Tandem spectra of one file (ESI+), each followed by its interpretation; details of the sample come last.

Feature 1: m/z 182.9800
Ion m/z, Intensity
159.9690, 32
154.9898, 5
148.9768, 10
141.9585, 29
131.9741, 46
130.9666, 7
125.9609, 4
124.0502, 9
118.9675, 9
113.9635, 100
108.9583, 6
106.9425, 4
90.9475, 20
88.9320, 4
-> Likely inorganic or metal-containing ion. It comes off at 5.3 min.

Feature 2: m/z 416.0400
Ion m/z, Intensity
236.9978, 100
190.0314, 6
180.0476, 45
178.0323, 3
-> Formula candidates: C14H14N3O10S+ (100% of fragment height). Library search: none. It comes off at 5.4 min.

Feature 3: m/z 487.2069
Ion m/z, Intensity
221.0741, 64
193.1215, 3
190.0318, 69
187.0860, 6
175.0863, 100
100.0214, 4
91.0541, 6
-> Small ions: 91.0541 C7H7+. Formula candidates: C26H35N2O3S2+ (100% of fragment height). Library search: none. It comes off at 5.5 min.

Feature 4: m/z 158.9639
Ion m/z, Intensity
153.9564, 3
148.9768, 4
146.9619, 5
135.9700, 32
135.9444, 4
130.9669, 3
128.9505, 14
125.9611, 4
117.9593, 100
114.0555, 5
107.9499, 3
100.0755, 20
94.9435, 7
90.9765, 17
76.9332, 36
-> Likely inorganic or metal-containing ion. It comes off at 7.7 min.

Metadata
Organism or sample type: Pseudomonas
Mass spectrometer: Q Exactive
Preparation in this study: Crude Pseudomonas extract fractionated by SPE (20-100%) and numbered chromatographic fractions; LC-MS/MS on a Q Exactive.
Project: Fractions Pseudomonas
